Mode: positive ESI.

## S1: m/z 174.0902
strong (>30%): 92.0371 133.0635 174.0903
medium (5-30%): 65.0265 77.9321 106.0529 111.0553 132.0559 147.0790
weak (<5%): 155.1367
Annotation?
Losses from the precursor: HCN to 147.0790. Fragments with one fitting formula: 132.0559 C7H6N3+. Retention time: 527 s.

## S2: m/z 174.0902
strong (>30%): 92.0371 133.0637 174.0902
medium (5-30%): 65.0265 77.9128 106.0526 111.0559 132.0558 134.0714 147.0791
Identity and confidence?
Losses from the precursor: HCN to 147.0791. Fragments with one fitting formula: 134.0714 C7H8N3+, 132.0558 C7H6N3+. Retention time: 603 s.

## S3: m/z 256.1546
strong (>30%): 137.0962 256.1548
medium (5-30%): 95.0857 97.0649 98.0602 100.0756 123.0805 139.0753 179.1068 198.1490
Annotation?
Ion formula probably C13H22NO4+. Estimated probability 0.81. Retention time: 612 s.
Annotated peaks: 95.0857: C7H11+; 97.0649: C6H9O+; 98.0602: C5H8NO+; 100.0756: C5H10NO+; 123.0805: C8H11O+; 137.0962: C9H13O+; 139.0753: C8H11O2+; 179.1068: C11H15O2+ (loss of C2H7NO2); 198.1490: C11H20NO2+ (loss of C2H2O2); 256.1548: C13H22NO4+ precursor

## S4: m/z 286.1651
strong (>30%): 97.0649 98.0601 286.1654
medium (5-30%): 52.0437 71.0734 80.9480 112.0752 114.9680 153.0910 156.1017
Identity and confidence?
Tentative formulas, best first: C14H24NO5+, score 0.76. Top candidate: [M+H]+ of C14H23NO5. Assuming C14H24NO5+: assigned ions: 156.1017 C8H14NO2+, 153.0910 C9H13O2+, 112.0752 C6H10NO+, 98.0601 C5H8NO+, 97.0649 C6H9O+. Retention time: 613 s.

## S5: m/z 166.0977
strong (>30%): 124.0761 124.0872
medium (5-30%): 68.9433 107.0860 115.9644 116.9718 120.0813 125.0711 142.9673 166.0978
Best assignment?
Ion formula probably C8H12N3O+. This spectrum alone may not be enough to confirm it. Estimated probability 0.79. Retention time: 613 s.
Annotated peaks: 124.0761: C7H10NO+ (loss of CH2N2); 124.0872: C6H10N3+ (loss of C2H2O); 125.0711: C6H9N2O+ (loss of C2H3N); 166.0978: C8H12N3O+ precursor
Chance of each structure for C8H11N3O [M+H]+: 0.12 N-(4,6-dimethylpyrimidin-2-yl)acetamide, CC(=O)Nc1nc(C)cc(C)n1; 0.88 other

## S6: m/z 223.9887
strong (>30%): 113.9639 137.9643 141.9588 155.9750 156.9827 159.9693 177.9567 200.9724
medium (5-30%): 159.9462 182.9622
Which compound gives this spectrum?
Reads as inorganic or metal-containing ion. Estimated probability 0.80. Retention time: 614 s.

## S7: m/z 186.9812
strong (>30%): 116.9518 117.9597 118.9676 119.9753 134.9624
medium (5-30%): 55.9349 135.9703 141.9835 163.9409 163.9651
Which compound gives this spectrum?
Reads as inorganic or metal-containing ion. Estimated probability 0.80. Retention time: 615 s.

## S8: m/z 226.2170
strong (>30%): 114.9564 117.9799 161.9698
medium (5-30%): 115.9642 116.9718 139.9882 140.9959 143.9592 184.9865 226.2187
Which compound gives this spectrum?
Ion formula probably C14H28NO+. This spectrum alone may not be enough to confirm it. Much of the strong signal is not assigned to this ion. Retention time: 615 s.

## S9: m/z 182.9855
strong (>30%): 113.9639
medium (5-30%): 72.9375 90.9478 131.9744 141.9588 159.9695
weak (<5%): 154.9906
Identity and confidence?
Reads as inorganic or metal-containing ion. Estimated probability 0.80. Retention time: 615 s.

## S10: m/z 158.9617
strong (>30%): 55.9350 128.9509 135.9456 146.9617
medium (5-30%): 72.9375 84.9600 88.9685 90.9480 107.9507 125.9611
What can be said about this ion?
Reads as inorganic or metal-containing ion. Estimated probability 0.80. Retention time: 616 s.

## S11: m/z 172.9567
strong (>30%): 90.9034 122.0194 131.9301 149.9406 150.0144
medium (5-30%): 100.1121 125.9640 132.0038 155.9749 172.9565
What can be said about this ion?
Reads as iron adduct ion (FeC4H6N2Cl+). Estimated probability 0.97. Retention time: 616 s.

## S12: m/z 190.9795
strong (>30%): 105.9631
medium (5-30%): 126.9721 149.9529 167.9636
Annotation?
Reads as inorganic or metal-containing ion. Estimated probability 0.80. Retention time: 617 s.

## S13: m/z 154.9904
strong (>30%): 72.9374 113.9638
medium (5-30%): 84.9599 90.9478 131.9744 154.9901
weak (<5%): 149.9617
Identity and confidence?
Reads as inorganic or metal-containing ion. Estimated probability 0.80. Retention time: 617 s.

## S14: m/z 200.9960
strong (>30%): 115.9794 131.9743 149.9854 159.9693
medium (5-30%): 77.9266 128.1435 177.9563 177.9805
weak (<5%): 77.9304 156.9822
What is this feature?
Reads as inorganic or metal-containing ion. Estimated probability 0.80. Retention time: 618 s.

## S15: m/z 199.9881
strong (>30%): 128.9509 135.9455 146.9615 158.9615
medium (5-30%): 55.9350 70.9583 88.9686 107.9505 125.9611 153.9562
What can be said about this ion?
Reads as inorganic or metal-containing ion. Estimated probability 0.80. Retention time: 619 s.

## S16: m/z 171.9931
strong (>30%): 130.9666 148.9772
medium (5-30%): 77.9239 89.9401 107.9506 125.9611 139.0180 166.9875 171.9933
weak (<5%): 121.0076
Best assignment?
Reads as inorganic or metal-containing ion. Estimated probability 0.80. Retention time: 622 s.

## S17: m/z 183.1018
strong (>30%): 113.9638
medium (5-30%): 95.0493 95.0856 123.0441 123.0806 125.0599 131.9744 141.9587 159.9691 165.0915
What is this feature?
Likely formula C10H14O3 ([M+H]+, ion C10H15O3+). Much of the strong signal is not assigned to this ion. Retention time: 632 s.

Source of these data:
Instrument: Q Exactive
Sample metadata: run type: blank
Dataset: Pharm vs Control Skin study
MassIVE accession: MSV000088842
